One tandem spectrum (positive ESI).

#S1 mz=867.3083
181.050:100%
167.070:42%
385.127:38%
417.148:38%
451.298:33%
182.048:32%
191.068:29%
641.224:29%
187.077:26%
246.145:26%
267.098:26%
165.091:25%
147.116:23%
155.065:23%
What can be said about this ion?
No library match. No formula scored well. By mass alone: 147.116 C11H15+. It comes off at 4.3 min.

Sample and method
Organism listed for the study: Homo sapiens
MS platform: maXis
Study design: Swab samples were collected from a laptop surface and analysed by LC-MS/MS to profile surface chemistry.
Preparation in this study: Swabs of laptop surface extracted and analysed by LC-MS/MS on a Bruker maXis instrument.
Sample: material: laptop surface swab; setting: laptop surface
Dataset: laptop v3
MassIVE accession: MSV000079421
